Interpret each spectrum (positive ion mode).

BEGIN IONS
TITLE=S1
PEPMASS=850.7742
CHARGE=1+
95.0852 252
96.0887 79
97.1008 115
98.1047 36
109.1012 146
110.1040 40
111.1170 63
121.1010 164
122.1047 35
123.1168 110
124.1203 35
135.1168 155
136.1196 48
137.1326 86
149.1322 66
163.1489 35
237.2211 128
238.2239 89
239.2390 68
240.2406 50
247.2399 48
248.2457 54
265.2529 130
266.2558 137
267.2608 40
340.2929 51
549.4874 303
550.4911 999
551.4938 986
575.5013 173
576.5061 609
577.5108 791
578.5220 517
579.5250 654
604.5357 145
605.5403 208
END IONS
Ion formula C53H102NO6+; adduct and structure open. The selected precursor is its M+2 isotope peak. tR 1656 s.

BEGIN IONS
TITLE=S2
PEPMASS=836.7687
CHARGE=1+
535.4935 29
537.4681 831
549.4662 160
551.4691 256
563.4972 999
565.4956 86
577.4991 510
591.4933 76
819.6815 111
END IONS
Ion formula C52H102NO6+; adduct and structure open. A better scan would help confirm this. Some main peaks are unassigned, so the spectrum may be mixed. tR 1673 s.

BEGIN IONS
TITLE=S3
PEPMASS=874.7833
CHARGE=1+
575.5031 845 C37H67O4+
577.4830 723 C36H65O5+
601.4938 999
603.4856 108 C37H65NO5+•
839.7609 69
857.7337 498
END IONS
Best ion formula, uncertain: C55H104NO6+. Likely class: Glycerolipids. (p = 0.83). tR 1661 s.

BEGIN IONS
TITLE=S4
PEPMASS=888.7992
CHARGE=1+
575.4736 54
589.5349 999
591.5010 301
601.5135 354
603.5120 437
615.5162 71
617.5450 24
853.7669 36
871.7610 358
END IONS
Best ion formula, uncertain: C56H106NO6+. tR 1672 s.

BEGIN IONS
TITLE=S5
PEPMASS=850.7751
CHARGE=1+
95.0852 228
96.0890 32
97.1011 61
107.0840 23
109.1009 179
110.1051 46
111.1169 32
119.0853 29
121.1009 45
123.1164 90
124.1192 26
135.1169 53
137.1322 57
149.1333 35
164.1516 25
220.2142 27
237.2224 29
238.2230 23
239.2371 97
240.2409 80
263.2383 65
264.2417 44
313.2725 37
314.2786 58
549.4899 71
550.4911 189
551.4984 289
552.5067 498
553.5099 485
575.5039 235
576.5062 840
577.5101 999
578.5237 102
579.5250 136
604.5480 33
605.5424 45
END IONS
Ion formula C53H102NO6+; adduct and structure open. The selected precursor is its M+2 isotope peak. tR 1667 s.

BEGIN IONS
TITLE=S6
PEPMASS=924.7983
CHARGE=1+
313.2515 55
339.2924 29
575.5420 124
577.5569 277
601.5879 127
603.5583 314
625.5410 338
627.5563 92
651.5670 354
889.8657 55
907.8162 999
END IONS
Best ion formula, uncertain: C59H106NO6+. A better scan would help confirm this. tR 1651 s.

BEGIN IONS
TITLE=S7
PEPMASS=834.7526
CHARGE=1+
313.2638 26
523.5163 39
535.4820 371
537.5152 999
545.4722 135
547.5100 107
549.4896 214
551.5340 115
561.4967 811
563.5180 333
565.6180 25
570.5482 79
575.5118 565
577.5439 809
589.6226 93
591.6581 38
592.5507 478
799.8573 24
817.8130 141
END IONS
Ion formula C52H100NO6+; adduct and structure open. tR 1654 s.

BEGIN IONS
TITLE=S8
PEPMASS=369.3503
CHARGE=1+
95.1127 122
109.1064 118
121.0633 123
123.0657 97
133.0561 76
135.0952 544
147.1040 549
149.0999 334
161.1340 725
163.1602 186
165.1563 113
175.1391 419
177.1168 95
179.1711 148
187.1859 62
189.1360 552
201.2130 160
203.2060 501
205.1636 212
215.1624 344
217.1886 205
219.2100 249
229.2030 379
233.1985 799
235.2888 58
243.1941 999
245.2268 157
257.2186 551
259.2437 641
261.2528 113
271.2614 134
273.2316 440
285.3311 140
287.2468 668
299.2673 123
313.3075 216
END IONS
Best ion formula, uncertain: C27H45+. A better scan would help confirm this. Some main peaks are unassigned, so the spectrum may be mixed. tR 1671 s.

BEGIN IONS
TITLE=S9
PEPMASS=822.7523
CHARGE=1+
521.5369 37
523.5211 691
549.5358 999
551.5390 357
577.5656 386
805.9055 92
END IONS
Best ion formula, uncertain: C51H100NO6+. A better scan would help confirm this. tR 1665 s.

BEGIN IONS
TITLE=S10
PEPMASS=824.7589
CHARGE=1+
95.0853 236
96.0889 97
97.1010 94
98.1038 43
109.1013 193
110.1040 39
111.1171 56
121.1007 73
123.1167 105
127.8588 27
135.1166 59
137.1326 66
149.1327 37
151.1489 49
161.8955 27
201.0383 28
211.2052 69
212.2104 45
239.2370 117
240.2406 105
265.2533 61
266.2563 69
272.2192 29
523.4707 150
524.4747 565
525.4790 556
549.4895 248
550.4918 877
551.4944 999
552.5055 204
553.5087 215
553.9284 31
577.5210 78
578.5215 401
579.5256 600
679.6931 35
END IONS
Ion formula C51H100NO6+; adduct and structure open. The selected precursor is its M+2 isotope peak. tR 1658 s.

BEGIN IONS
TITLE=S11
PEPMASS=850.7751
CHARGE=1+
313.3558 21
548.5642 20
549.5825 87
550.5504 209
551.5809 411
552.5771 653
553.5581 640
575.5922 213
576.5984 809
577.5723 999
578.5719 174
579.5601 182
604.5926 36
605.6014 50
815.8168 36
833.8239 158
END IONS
Ion formula C53H102NO6+; adduct and structure open. The selected precursor is its M+2 isotope peak. tR 1667 s.

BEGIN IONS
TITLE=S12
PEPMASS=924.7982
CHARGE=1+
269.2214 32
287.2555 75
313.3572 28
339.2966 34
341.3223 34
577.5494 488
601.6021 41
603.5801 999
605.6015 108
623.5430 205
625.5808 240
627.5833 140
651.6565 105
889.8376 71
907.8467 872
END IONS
Best ion formula, uncertain: C59H106NO6+. A better scan would help confirm this. tR 1661 s.

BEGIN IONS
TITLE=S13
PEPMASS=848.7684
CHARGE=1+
549.4965 999
575.5380 653 C38H71O3+
577.4825 475 C36H65O5+
603.5199 186 C38H69NO4+•
831.7269 164
END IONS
Best ion formula, uncertain: C53H102NO6+. Likely class: Glycerolipids. (p = 0.87). tR 1655 s.

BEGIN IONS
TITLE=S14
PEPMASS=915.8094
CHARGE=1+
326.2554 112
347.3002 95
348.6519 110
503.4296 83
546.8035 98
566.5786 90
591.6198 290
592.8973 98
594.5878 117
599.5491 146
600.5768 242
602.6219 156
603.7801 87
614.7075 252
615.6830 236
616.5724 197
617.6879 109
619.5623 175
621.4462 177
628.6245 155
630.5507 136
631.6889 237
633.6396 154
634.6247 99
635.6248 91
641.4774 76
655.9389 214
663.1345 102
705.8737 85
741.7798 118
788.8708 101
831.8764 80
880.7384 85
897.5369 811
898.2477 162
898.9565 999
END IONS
Best ion formula, uncertain: C57H107N2O6+. Another ion of the same compound would help confirm this. tR 1659 s.

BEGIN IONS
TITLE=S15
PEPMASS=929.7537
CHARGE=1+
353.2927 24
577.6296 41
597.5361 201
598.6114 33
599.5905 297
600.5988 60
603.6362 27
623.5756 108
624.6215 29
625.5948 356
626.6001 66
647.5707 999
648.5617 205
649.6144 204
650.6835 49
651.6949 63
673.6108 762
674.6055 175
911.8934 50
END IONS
Ion formula C59H102NaO6+; adduct and structure open. A better scan would help confirm this. tR 1651 s.

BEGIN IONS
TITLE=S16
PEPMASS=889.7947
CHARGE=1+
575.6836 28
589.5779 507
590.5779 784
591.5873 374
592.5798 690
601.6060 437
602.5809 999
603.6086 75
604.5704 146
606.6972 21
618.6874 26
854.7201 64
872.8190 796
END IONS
Best ion formula, uncertain: C55H105N2O6+. Another ion of the same compound would help confirm this. tR 1667 s.

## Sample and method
Mass spectrometer: LTQ Velos ETD
Sample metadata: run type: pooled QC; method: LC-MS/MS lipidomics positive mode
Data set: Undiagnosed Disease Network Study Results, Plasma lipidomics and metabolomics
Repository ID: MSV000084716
